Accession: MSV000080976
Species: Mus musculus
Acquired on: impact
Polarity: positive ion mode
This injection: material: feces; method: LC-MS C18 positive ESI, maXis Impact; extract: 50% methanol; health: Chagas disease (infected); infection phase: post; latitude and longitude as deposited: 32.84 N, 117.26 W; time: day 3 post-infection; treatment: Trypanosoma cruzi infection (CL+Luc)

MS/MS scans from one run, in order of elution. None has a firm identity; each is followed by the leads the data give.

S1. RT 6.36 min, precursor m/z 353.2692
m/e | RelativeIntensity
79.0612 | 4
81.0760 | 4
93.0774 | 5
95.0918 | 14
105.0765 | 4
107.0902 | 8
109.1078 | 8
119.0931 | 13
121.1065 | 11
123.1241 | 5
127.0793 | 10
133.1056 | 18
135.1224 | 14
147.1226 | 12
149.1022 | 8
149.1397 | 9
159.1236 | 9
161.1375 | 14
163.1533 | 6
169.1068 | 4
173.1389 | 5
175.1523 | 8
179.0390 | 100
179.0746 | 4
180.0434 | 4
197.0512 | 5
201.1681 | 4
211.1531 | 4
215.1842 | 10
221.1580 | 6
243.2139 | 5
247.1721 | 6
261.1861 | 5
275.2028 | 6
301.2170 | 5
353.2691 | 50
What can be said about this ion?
Ion formula probably C21H37O4+. This scan alone may not settle the call. Some main peaks are unassigned, so the spectrum may be mixed.

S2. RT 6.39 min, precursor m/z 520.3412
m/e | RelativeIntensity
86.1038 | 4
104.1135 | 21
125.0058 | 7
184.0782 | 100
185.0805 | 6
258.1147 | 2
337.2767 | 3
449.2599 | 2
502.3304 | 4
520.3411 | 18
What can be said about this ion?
Likely formula C26H50NO7P ([M+H]+, ion C26H51NO7P+). Likely class: Glycerophospholipids.
Peak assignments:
- 184.0782: C12H10NO+
- 520.3411: C26H51NO7P+ precursor

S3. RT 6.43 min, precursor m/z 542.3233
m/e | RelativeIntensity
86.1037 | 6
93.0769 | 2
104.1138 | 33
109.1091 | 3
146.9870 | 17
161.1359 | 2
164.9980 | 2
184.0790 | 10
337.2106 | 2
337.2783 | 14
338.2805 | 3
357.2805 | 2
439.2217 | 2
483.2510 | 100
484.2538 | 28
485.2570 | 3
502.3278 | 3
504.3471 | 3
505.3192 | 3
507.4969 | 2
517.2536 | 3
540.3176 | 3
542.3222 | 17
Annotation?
Ion formula probably C26H50NNaO7P+. Likely class: Glycerophospholipids.
Peak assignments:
- 483.2510: C23H41NaO7P+
- 542.3222: C26H50NNaO7P+ precursor

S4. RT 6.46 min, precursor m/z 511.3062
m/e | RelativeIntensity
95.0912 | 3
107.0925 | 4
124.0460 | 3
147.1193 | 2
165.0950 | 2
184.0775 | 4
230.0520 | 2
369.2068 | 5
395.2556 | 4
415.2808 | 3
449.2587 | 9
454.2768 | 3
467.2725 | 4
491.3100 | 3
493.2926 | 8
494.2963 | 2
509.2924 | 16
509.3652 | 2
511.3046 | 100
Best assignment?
Ion formula probably C29H44NaO6+. This scan alone may not settle the call.

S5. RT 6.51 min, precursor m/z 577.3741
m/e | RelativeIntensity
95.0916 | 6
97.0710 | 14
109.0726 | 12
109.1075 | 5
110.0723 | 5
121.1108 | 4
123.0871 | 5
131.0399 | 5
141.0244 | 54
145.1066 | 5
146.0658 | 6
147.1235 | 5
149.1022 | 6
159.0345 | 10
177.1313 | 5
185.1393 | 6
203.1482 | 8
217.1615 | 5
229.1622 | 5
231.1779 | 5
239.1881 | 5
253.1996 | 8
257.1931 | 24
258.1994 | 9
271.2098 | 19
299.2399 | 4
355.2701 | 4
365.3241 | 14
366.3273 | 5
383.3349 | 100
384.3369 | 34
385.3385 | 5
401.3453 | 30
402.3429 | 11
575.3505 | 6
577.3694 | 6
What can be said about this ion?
Likely formula C33H52O8 ([M+H]+, ion C33H53O8+). Likely class: Steroids and steroid derivatives.
Peak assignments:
- 217.1615: C15H21O+
- 229.1622: C16H21O+
- 231.1779: C16H23O+
- 257.1931: C18H25O+
- 271.2098: C19H27O+
- 299.2399: C21H31O+
- 365.3241: C27H41+
- 383.3349: C27H43O+
- 401.3453: C27H45O2+

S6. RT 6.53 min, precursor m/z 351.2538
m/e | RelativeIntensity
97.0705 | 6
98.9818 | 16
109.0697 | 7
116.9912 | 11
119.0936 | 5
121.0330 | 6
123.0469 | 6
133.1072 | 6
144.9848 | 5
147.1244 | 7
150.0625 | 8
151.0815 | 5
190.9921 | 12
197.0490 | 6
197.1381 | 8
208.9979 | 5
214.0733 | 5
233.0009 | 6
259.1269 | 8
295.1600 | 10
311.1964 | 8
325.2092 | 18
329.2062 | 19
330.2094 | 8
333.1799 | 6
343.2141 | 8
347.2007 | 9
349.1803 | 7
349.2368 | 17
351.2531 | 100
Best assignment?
Ion formula probably C19H36NaO4+. This ion alone may not settle the call.

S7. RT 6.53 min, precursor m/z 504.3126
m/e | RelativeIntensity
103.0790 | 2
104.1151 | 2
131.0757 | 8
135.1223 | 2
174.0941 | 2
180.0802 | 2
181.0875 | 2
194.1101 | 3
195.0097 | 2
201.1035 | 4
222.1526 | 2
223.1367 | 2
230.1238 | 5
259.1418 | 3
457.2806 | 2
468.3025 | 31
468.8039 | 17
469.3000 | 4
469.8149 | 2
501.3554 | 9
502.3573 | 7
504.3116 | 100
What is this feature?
Ion formula probably C25H47NO7P+. Possibly formed in the source.

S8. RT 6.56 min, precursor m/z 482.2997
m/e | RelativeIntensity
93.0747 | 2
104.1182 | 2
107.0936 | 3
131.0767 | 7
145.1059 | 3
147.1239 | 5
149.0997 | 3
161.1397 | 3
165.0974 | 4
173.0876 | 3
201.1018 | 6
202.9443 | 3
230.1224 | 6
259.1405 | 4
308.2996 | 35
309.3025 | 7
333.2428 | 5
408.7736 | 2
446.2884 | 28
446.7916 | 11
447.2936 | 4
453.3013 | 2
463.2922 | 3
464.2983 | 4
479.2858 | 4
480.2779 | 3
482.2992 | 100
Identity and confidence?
Low-mass fragments fit 161.1397 C6H17N4O+, 147.1239 C5H15N4O+, 104.1182 C4H14N3+.
